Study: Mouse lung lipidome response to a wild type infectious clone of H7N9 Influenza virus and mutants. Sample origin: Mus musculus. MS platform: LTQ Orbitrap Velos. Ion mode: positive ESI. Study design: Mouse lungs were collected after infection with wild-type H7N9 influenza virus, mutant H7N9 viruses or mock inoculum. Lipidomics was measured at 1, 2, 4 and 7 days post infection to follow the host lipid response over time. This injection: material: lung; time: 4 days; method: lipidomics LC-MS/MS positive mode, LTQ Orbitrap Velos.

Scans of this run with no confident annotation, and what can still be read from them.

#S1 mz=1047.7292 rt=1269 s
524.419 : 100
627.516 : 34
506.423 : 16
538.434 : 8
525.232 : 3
Ion formula C52H109N2O14P2+; adduct and structure open. A better scan would help confirm this. Some main peaks are unassigned, so the spectrum may be mixed.

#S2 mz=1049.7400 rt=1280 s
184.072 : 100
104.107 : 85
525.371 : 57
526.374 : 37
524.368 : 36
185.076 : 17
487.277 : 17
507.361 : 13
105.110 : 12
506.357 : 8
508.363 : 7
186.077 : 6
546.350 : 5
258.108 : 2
Ion formula probably C52H109N2O14P2+. What was isolated is the M+2 isotope of that ion. Estimated probability 0.68.

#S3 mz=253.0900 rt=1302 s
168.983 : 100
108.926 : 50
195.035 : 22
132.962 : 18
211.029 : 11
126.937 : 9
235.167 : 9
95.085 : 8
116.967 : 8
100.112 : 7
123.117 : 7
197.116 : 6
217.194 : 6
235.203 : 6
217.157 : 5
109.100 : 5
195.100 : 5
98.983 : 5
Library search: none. No confident formula. Small ions: 123.117 C9H15+, 109.100 C8H13+, 95.085 C7H11+.

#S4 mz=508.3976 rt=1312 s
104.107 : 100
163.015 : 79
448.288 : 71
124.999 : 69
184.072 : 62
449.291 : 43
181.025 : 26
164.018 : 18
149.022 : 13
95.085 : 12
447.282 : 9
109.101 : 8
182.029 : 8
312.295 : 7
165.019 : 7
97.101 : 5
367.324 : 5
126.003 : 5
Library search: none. No confident formula. Small ions: 109.101 C8H13+, 104.107 C5H14NO+, 97.101 C7H13+, 95.085 C7H11+. Commonly read as 104.107 (choline), though other structures fit.

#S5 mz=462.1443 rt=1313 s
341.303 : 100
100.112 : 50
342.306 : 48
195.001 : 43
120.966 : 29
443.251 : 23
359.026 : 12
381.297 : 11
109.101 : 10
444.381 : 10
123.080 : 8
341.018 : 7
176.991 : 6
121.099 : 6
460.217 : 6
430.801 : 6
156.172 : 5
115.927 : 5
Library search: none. No confident formula. Small ions: 123.080 C8H11O+, 109.101 C8H13+, 100.112 C6H14N+.

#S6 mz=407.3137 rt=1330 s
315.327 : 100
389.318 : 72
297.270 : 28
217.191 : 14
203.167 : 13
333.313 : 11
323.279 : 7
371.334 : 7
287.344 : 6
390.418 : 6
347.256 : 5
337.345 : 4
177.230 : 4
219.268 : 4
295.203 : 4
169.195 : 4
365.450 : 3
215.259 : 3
Ion formula C25H43O4+; adduct and structure open. A better scan would help confirm this. Some main peaks are unassigned, so the spectrum may be mixed.

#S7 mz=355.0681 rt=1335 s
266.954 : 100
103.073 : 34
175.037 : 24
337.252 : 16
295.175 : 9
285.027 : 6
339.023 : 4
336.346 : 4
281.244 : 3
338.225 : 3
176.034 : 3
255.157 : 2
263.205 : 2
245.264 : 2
Reads as siloxane background ion. A better scan would help confirm this. Estimated probability 0.93.

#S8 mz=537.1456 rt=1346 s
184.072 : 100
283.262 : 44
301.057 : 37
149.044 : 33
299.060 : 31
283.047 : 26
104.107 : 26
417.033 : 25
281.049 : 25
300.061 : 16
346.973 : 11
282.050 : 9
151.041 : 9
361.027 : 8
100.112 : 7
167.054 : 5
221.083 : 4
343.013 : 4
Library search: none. No confident formula. Small ions: 104.107 C5H14NO+, 100.112 C6H14N+. Commonly read as 104.107 (choline), though other structures fit.

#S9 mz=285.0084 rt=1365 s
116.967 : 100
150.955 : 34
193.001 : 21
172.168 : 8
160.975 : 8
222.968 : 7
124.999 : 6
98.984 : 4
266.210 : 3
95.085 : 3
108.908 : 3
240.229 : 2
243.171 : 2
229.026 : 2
Reads as inorganic or metal-containing ion. Estimated probability 0.80.

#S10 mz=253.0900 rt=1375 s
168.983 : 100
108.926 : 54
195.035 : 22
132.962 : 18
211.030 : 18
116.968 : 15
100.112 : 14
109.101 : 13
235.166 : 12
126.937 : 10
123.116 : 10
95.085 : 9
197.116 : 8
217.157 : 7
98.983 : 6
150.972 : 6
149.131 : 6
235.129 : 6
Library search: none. No confident formula. Small ions: 123.116 C9H15+, 109.101 C8H13+, 95.085 C7H11+.

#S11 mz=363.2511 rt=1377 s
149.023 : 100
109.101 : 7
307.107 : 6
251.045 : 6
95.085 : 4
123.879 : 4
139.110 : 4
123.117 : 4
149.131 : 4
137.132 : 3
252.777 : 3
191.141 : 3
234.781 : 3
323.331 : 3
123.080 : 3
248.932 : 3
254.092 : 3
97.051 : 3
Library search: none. Ranked ion formulas (unconfirmed): C22H35O4+ (score 0.51, explains 44%). Top candidate: [M+H]+ of C22H34O4. Under C22H35O4+: assigned ions: 149.023 C8H5O3+, 109.101 C8H13+.

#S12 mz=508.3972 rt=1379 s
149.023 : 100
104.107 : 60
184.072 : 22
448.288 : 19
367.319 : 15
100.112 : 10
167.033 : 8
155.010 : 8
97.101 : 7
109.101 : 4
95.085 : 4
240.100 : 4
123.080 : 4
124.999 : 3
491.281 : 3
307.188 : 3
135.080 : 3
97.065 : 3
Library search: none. No confident formula. Small ions: 104.107 C5H14NO+, 100.112 C6H14N+, 97.101 C7H13+. Commonly read as 104.107 (choline), though other structures fit.

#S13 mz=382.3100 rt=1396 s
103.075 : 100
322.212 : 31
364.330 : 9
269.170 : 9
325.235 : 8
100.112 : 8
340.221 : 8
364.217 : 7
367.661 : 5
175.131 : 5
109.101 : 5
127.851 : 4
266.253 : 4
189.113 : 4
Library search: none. No confident formula. Small ions: 103.075 C5H11O2+, 100.112 C6H14N+.

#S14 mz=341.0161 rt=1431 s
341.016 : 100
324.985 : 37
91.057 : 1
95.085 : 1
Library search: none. Ranked ion formulas (unconfirmed): C14H14ClN2O2S2+ (score 0.26, explains 92%).

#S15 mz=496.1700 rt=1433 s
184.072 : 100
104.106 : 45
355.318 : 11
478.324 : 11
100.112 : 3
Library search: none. Ranked ion formulas (unconfirmed): C23H31NO9P+ (score 0.18, explains 51%). Small ions: 104.106 C5H14NO+. Commonly read as 104.106 (choline), though other structures fit.

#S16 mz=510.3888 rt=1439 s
104.107 : 100 (C5H14NO+)
510.389 : 39 (C26H57NO6P+ (precursor))
184.072 : 18 (C5H15NO4P+)
449.238 : 10
167.979 : 5
124.999 : 3
Likely the lipid LPC O-18:0 (C26H56NO6P, [M+H]+). Estimated probability 0.74.

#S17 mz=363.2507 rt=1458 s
149.022 : 100 (C8H5O3+)
251.045 : 11
95.086 : 7 (C7H11+)
109.101 : 7 (C8H13+)
123.116 : 6 (C9H15+)
137.095 : 5 (C9H13O+)
159.053 : 3
107.043 : 3
243.774 : 3
229.122 : 3
Tentatively Diheptyl phthalate, CCCCCCCOC(=O)c1ccccc1C(=O)OCCCCCCC or a related isomer (C22H34O4, [M+H]+). Estimated probability 0.53.

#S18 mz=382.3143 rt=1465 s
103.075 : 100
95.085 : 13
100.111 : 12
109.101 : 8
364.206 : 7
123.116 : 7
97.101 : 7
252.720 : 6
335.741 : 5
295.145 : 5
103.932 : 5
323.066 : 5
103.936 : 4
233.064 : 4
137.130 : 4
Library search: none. No confident formula. Small ions: 123.116 C9H15+, 109.101 C8H13+, 103.075 C5H11O2+, 100.111 C6H14N+, 97.101 C7H13+, 95.085 C7H11+.

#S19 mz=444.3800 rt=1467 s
311.293 : 100 (C20H39O2+)
444.377 : 16 (C29H50NO2+ (precursor))
100.112 : 12 (C6H14N+)
351.852 : 5
430.167 : 5
360.940 : 5
295.828 : 5
277.992 : 5
268.985 : 5
403.498 : 4
126.943 : 4
203.168 : 4
Ion formula probably C29H50NO2+. Estimated probability 0.50.

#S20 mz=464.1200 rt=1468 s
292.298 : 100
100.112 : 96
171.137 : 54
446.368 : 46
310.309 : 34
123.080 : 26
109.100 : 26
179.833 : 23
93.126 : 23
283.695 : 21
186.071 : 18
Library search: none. No confident formula. Small ions: 123.080 C8H11O+, 100.112 C6H14N+.

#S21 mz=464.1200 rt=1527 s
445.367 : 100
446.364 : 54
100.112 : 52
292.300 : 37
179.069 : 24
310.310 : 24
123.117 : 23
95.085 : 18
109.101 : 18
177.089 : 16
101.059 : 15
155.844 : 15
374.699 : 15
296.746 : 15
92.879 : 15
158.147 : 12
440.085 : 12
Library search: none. No confident formula. Small ions: 109.101 C8H13+, 100.112 C6H14N+, 95.085 C7H11+.

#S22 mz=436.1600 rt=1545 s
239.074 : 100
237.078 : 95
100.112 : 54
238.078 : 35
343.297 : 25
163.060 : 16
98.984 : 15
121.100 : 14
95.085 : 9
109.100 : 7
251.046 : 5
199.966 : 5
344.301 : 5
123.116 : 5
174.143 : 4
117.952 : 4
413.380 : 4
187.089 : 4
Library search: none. No confident formula. Small ions: 121.100 C9H13+, 109.100 C8H13+, 100.112 C6H14N+, 95.085 C7H11+.

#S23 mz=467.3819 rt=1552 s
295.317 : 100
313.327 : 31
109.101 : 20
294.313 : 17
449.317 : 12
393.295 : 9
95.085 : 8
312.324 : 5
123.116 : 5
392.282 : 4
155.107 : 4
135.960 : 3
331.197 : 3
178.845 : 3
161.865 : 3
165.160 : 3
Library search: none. No confident formula. Small ions: 123.116 C9H15+, 109.101 C8H13+, 95.085 C7H11+.

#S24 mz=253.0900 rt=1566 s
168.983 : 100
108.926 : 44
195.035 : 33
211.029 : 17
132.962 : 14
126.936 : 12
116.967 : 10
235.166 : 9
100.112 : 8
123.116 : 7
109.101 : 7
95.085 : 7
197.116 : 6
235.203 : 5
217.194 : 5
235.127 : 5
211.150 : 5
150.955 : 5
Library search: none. No confident formula. Small ions: 123.116 C9H15+, 109.101 C8H13+, 95.085 C7H11+.

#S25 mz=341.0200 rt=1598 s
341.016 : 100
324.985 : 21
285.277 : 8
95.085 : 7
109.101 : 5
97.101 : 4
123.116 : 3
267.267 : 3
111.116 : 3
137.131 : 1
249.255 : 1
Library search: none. No confident formula. Small ions: 123.116 C9H15+, 111.116 C8H15+, 109.101 C8H13+, 97.101 C7H13+, 95.085 C7H11+.
